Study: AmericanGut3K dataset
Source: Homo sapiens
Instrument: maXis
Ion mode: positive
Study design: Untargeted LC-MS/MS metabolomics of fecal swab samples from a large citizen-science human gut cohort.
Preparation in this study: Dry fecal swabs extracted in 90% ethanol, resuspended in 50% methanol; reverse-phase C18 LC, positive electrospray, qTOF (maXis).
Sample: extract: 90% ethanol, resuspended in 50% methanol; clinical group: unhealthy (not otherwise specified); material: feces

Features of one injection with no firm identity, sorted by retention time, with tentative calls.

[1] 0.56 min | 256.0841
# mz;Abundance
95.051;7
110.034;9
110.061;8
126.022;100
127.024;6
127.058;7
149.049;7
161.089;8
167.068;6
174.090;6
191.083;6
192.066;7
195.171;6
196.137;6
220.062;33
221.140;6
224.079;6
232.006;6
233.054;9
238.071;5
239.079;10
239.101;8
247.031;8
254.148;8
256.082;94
Neutral losses: 2 H2O to 220.062. Small ions: 110.034 C4H4N3O+. Formula candidates: C10H15N3O3P+ 0.10; C11H15ClN3O2+ 0.09. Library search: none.

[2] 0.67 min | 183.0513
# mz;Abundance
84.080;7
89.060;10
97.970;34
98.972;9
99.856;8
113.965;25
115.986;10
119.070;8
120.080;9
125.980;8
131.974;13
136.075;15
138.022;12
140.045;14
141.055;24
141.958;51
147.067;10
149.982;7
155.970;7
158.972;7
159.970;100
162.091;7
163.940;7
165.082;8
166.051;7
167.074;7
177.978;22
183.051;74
The ion is C6H7N4O3+. This scan alone may not settle the call. Much of the strong signal is not assigned to this ion.

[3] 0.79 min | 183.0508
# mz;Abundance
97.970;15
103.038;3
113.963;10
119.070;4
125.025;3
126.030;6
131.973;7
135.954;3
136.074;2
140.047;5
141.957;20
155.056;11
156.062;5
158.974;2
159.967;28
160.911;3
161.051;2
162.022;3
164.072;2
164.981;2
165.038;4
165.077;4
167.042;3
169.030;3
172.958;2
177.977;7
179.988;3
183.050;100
Reads as inorganic or metal-containing ion.

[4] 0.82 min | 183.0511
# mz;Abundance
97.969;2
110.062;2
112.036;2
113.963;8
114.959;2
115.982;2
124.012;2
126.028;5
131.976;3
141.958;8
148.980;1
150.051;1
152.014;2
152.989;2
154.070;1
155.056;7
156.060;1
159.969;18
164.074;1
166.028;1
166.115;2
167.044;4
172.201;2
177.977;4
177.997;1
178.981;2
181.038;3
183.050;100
Best ion formula, uncertain: C6H7N4O3+.

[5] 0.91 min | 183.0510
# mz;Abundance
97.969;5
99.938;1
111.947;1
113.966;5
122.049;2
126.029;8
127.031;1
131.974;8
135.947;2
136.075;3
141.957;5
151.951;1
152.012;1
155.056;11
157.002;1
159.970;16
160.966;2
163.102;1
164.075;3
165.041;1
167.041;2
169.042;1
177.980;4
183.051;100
C6H7N4O3+; most likely C6H6N4O3 as [M+H]+. No structure assigned.

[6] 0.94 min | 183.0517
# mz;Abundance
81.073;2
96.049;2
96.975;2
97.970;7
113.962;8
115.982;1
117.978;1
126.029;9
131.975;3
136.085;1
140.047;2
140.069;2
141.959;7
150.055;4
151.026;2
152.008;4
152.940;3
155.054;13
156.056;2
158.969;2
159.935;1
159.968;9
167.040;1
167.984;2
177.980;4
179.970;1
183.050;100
The ion is C6H7N4O3+. This scan alone may not settle the call.

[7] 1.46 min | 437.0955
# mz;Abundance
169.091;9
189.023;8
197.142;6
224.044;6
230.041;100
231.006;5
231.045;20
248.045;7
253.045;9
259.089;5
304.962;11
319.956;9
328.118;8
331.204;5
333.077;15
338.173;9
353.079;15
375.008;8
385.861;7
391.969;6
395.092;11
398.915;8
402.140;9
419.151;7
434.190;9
Best ion formula, uncertain: C20H18N2NaO8+. Another ion of the same compound would help confirm this.
Peaks:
328.118 C18H18NO5+
253.045 C10H9N2O6+
230.041 C10H9NNaO4+

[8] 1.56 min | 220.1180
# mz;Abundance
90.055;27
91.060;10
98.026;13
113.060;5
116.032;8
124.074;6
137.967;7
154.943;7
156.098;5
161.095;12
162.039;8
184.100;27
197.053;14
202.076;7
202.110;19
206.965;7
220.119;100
C9H18NO5+; most likely C9H17NO5 as [M+H]+. No structure assigned.

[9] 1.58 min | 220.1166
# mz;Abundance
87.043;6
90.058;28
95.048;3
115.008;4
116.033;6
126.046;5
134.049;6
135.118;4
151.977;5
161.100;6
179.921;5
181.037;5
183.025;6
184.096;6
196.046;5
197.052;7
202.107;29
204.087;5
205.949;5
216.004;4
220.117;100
Best ion formula, uncertain: C9H18NO5+.

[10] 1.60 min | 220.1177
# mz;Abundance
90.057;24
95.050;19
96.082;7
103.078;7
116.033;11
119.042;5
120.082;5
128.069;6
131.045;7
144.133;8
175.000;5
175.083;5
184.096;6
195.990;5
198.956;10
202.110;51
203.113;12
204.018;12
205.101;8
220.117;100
C9H18NO5+; most likely C9H17NO5 as [M+H]+. No structure assigned.

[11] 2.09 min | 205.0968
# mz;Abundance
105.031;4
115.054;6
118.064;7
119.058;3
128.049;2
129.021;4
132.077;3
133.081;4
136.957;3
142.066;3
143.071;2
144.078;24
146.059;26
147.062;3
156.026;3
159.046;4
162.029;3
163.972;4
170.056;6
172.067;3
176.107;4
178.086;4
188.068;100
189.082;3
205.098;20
The ion is C11H13N2O2+. This scan alone may not settle the call.

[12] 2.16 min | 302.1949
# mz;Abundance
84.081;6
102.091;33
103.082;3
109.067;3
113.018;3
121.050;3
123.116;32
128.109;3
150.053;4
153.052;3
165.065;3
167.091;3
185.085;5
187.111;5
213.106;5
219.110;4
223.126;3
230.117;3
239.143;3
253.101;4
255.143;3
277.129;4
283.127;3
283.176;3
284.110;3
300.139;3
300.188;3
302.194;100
Small ions: 123.116 C9H15+, 102.091 C5H12NO+, 84.081 C5H10N+. Commonly read as 84.081 (lysine or pipecolate immonium), though other structures fit. Formula candidates: C15H28NO5+ 0.30. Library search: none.

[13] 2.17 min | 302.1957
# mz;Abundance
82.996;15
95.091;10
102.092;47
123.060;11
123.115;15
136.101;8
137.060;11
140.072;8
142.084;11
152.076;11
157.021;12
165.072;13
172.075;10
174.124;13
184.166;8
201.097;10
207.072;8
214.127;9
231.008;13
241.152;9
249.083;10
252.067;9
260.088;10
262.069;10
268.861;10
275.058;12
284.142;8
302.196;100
The ion is C15H28NO5+. This scan alone may not settle the call.

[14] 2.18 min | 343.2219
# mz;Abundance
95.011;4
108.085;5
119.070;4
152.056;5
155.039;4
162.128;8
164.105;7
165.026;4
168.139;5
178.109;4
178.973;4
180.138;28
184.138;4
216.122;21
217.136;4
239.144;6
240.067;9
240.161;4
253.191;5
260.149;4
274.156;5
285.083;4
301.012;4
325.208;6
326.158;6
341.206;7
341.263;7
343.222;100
Small ions: 162.128 C11H16N+, 119.070 C5H11O3+. No confident formula. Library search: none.

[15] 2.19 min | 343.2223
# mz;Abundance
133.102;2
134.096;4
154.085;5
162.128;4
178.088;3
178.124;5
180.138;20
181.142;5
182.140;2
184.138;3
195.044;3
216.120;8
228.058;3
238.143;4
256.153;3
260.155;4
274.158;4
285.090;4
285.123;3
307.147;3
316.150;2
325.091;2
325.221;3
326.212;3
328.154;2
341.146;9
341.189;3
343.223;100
Best ion formula, uncertain: C17H31N2O5+.

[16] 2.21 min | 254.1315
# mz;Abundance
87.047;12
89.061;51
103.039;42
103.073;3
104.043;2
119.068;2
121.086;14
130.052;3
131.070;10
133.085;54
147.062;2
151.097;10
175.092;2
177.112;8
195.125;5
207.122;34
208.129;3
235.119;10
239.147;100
No confident formula. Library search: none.

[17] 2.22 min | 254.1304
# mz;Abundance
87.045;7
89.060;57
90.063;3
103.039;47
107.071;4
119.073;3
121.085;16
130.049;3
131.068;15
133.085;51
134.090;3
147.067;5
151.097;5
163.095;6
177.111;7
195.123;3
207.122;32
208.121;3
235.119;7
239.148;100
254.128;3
No confident formula. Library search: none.

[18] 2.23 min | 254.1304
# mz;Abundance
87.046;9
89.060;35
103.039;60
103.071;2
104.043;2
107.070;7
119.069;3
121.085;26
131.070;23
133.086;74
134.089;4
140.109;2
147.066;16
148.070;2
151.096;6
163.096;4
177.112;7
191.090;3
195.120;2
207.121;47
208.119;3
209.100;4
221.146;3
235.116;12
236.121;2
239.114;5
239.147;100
No confident formula. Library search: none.

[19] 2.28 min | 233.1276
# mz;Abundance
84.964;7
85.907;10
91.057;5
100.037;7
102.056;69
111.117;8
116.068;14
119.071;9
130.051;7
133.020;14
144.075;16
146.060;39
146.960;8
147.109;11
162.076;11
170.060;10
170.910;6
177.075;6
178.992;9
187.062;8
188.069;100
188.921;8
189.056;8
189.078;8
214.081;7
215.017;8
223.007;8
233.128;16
[M+H]+ of C13H16N2O2; best candidate, uncertain: 2-(dimethylamino)-3-(1H-indol-3-yl)propanoic acid, CN(C)C(Cc1c[nH]c2ccccc12)C(=O)O. Likely class: Indoles and derivatives. This scan alone may not settle the call.
Chance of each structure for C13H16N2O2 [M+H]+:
2-(dimethylamino)-3-(1H-indol-3-yl)propanoic acid, CN(C)C(Cc1c[nH]c2ccccc12)C(=O)O: 0.58
something else: 0.42
Peaks:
233.128 C13H17N2O2+ (precursor)
188.069 C11H10NO2+ (C2H7N lost)
170.060 C11H8NO+ (C2H9NO lost)
146.060 C9H8NO+ (C4H9NO lost)
102.056 C4H8NO2+
